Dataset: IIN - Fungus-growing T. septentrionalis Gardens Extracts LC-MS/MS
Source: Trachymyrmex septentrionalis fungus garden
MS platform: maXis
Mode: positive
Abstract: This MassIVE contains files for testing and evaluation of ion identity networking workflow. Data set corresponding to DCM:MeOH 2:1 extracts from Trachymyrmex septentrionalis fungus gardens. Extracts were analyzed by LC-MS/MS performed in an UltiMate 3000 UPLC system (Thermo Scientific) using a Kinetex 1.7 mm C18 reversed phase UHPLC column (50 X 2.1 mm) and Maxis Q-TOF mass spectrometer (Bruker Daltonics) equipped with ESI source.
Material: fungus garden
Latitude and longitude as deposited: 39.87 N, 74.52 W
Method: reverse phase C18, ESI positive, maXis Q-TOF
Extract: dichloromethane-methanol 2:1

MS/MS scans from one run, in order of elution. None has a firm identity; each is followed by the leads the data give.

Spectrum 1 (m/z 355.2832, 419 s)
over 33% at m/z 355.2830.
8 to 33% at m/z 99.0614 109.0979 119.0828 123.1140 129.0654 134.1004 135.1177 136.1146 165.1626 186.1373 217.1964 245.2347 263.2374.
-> Tentative composition C21H39O4+.

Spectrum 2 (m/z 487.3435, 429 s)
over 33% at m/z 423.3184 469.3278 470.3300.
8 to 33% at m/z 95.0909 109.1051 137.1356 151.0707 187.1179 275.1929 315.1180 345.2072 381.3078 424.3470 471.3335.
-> Tentative composition C30H47O5+.

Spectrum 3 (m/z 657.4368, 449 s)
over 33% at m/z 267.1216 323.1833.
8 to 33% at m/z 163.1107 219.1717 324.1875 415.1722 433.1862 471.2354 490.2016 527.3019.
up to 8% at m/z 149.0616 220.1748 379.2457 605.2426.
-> Tentatively CC(C)(C)c1cc(CCC(=O)OCC(CO)(CO)COC(=O)CCc2cc(C(C)(C)C)c(O)c(C(C)(C)C)c2)cc(C(C)(C)C)c1O (C39H60O8, [M+H]+).
Chance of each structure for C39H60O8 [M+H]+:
CC(C)(C)c1cc(CCC(=O)OCC(CO)(CO)COC(=O)CCc2cc(C(C)(C)C)c(O)c(C(C)(C)C)c2)cc(C(C)(C)C)c1O, p=0.63
CC(C)(C)c1cc(CCC(=O)OCC(C)(COC(=O)CCc2cc(C(C)(C)C)c(O)c(C(C)(C)C)c2)C(O)O)cc(C(C)(C)C)c1O, p=0.07
other, p=0.30
Fragment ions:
163.1107 C11H15O+
267.1216 C14H19O5+
323.1833 C18H27O5+
379.2457 C22H35O5+
415.1722 C23H27O7+
433.1862 C23H29O8+
471.2354 C27H35O7+
527.3019 C31H43O7+

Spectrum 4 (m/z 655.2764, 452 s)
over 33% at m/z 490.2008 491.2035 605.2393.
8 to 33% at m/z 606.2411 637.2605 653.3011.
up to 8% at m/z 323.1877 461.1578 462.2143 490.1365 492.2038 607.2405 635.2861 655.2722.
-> Tentative composition C36H39N4O8+.
Fragment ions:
605.2393 C35H33N4O6+ (CH6O2 lost)
637.2605 C36H37N4O7+ (H2O lost)
655.2722 C36H39N4O8+ precursor

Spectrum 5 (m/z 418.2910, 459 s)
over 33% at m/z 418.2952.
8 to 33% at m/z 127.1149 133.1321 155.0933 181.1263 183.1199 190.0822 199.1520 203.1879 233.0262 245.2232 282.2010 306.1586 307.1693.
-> By mass alone: 133.1321 C6H17N2O+.

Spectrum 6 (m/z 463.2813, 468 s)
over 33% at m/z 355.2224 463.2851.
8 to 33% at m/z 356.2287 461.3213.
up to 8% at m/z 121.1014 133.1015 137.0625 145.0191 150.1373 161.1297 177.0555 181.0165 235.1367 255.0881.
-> Tentatively Jiangxienone, CC(C)C(C)C=CC(C)C1CCC2C(=CC(=O)OC3(C)CCC=CC3=O)C(=O)CCC21C (C28H40O4, [M+Na]+). This scan alone may not settle the call.
Chance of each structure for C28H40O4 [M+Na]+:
Jiangxienone, CC(C)C(C)C=CC(C)C1CCC2C(=CC(=O)OC3(C)CCC=CC3=O)C(=O)CCC21C, p=0.64
other, p=0.36
Fragment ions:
121.1014 C9H13+
133.1015 C10H13+
177.0555 C10H9O3+
355.2224 C21H32NaO3+
463.2851 C28H40NaO4+ precursor

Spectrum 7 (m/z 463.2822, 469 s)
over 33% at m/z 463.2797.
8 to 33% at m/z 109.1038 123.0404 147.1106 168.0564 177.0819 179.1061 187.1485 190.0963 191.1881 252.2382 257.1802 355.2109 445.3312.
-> Tentative composition C28H40NaO4+. This scan alone may not settle the call.

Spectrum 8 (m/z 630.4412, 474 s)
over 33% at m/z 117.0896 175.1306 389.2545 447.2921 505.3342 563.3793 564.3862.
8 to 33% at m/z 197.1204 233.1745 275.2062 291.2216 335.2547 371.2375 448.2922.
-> No confident match or formula.

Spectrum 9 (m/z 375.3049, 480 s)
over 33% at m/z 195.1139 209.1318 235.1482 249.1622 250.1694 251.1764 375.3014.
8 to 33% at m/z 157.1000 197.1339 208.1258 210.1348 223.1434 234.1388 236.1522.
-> Tentative composition C28H39+. Another ion of the same compound would help confirm this.
Fragment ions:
157.1000 C12H13+
197.1339 C15H17+
209.1318 C16H17+
235.1482 C18H19+
249.1622 C19H21+
375.3014 C28H39+ precursor

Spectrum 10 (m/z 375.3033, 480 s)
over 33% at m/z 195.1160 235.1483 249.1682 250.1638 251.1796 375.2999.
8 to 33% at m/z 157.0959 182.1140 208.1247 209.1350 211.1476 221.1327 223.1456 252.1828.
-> Formula candidates: C20H43N2O2S+ (score 0.11, explains 48%).

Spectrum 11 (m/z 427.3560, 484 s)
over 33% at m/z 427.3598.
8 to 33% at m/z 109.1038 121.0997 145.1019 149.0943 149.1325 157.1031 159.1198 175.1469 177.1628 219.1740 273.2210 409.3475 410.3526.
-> Ion C29H47O2+, likely [M+H]+ of C29H46O2; structure open.
Chance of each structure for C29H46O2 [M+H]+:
CC1(C)CCC2(C)CCC3C(=CC(=O)C4C3(C)CCC3C(C)(C)C(O)CCC34C)C2C1, p=0.10
CC1CCC2CCC3(C)C(=CC(=O)C4C5(C)CCC(O)C(C)(C)C5CCC43C)C2C1C (in silico), p=0.04
CC1CCC2(C)CCC3(C)C(=CC(=O)C4C5(C)CCC(O)C(C)(C)C5CCC43C)C2C1 (in silico), p=0.03
other, p=0.83
Fragment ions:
121.0997 C9H13+
145.1019 C11H13+
149.1325 C11H17+
175.1469 C13H19+
177.1628 C13H21+
219.1740 C15H23O+
273.2210 C19H29O+
409.3475 C29H45O+ (H2O lost)
427.3598 C29H47O2+ precursor

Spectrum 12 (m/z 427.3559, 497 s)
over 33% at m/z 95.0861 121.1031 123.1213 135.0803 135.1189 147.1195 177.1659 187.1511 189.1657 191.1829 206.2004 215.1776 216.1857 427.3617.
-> By mass alone: 95.0861 C7H11+.

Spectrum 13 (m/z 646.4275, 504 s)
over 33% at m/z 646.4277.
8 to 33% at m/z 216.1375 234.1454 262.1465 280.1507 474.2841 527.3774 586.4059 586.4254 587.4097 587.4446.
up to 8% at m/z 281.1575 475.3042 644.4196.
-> Tentative composition C35H61NNaO8+. This scan alone may not settle the call.
Fragment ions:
234.1454 C12H21NNaO2+
280.1507 C13H23NNaO4+
281.1575 C12H25O7+
474.2841 C25H41NNaO6+
586.4059 C33H57NNaO6+ (C2H4O2 lost)
646.4277 C35H61NNaO8+ precursor

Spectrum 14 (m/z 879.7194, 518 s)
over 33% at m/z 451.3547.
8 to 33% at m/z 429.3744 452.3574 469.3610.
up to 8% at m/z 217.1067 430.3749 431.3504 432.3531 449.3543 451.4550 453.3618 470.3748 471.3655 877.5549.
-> Tentative composition C58H96NaO4+. Class: Steroids and steroid derivatives.
Fragment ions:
429.3744 C29H49O2+
469.3610 C29H50NaO3+

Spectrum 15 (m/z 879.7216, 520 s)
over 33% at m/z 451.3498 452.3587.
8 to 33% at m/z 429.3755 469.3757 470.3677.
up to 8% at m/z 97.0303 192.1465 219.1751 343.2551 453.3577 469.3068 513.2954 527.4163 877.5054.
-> Tentative composition C58H96NaO4+. This scan alone may not settle the call. Some main peaks are unassigned, so the spectrum may be mixed.

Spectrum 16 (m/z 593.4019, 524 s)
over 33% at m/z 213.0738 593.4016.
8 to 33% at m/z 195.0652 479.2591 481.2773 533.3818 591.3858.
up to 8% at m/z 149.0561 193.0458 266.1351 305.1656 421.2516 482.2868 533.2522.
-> Tentatively tris(2-ethylhexyl) 2-acetyloxypropane-1,2,3-tricarboxylate, CCCCC(CC)COC(=O)CC(CC(=O)OCC(CC)CCCC)(OC(C)=O)C(=O)OCC(CC)CCCC (C32H58O8, [M+Na]+).
Chance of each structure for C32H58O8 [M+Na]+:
tris(2-ethylhexyl) 2-acetyloxypropane-1,2,3-tricarboxylate, CCCCC(CC)COC(=O)CC(CC(=O)OCC(CC)CCCC)(OC(C)=O)C(=O)OCC(CC)CCCC, p=0.54
CC(=O)OC(CC(=O)OCCCCCC(C)C)(CC(=O)OCCCCCC(C)C)C(=O)OCCCCCC(C)C, p=0.06
other, p=0.40
Fragment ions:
149.0561 C7H10NaO2+
193.0458 C8H10NaO4+
195.0652 C10H11O4+
479.2591 C24H40NaO8+
481.2773 C24H42NaO8+
533.3818 C30H54NaO6+ (C2H4O2 lost)
593.4016 C32H58NaO8+ precursor

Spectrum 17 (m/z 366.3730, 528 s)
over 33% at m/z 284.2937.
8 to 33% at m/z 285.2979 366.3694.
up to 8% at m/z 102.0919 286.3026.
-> [M+H]+ of C24H47NO; a weak lead is N-cyclohexyloctadecanamide, CCCCCCCCCCCCCCCCCC(=O)NC1CCCCC1 or something close to it.
Chance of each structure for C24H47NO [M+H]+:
N-cyclohexyloctadecanamide, CCCCCCCCCCCCCCCCCC(=O)NC1CCCCC1, p=0.66
other, p=0.34
Fragment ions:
284.2937 C18H38NO+ (C6H10 lost)
366.3694 C24H48NO+ precursor

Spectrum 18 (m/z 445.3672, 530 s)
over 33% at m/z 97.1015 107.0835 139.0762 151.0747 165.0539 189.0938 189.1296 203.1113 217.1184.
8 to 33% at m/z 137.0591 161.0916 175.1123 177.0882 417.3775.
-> Tentative composition C29H49O3+. Some main peaks are unassigned, so the spectrum may be mixed.

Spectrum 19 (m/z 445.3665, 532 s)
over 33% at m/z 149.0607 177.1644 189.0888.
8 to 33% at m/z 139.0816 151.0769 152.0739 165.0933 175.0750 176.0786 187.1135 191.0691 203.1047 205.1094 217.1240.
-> Tentative composition C29H49O3+. This scan alone may not settle the call. Some main peaks are unassigned, so the spectrum may be mixed.

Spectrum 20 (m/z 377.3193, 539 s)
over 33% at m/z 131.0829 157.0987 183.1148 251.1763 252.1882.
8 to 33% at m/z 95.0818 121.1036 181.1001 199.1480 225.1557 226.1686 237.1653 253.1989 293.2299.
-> Ion C28H41+, likely [M+H-2H2O]+ of C28H44O2; structure open. Some main peaks are unassigned, so the spectrum may be mixed.

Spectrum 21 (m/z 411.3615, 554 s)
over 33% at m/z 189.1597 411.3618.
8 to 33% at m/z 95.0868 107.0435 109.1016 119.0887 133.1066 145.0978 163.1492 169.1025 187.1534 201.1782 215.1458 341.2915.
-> Tentative composition C29H47O+. Some main peaks are unassigned, so the spectrum may be mixed.

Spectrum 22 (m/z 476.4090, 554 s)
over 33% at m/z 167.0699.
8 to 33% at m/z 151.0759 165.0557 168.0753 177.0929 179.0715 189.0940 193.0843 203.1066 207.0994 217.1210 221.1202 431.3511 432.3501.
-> Tentative composition C30H54NO3+. Another ion of the same compound would help confirm this.
Fragment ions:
151.0759 C9H11O2+
165.0557 C9H9O3+
167.0699 C9H11O3+
179.0715 C10H11O3+
193.0843 C11H13O3+
203.1066 C13H15O2+
217.1210 C14H17O2+
431.3511 C28H47O3+ (C2H7N lost)
432.3501 C27H46NO3+ (C3H8 lost)

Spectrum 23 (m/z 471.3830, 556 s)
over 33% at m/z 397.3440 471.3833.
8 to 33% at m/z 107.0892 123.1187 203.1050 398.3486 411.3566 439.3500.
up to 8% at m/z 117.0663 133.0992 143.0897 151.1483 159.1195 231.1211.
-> Tentative composition C31H51O3+.
Fragment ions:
151.1483 C11H19+
203.1050 C13H15O2+
397.3440 C28H45O+ (C3H6O2 lost)
471.3833 C31H51O3+ precursor

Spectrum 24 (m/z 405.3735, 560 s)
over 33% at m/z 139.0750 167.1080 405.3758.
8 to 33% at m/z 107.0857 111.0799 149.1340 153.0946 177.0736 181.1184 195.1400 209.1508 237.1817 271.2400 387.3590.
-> Tentative composition C27H49O2+.

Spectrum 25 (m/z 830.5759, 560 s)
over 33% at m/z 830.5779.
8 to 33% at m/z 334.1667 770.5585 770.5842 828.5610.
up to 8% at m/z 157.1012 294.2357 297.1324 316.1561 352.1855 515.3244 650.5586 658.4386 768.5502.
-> Neutral losses: C2H4O2 to 770.5585. By mass alone: 157.1012 C12H13+.

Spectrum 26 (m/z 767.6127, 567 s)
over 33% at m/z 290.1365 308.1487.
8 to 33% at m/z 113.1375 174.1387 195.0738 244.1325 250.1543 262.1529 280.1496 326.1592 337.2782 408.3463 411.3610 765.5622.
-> No annotation.

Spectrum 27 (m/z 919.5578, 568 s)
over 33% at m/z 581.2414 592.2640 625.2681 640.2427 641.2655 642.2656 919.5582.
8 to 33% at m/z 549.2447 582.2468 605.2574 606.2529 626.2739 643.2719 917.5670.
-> Tentative composition C55H75N4O8+.
Fragment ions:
581.2414 C33H33N4O6+
606.2529 C37H36NO7+
625.2681 C35H37N4O7+
641.2655 C35H37N4O8+
919.5582 C55H75N4O8+ precursor

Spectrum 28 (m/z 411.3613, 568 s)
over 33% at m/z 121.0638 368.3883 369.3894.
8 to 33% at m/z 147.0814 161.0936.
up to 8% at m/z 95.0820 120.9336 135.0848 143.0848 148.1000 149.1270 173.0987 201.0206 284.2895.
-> Tentative composition C29H47O+. This scan alone may not settle the call. Some main peaks are unassigned, so the spectrum may be mixed.

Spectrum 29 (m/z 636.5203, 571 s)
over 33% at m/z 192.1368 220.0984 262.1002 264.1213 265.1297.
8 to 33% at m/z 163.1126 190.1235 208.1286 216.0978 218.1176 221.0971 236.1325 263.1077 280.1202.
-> By mass alone: 163.1126 C11H15O+.
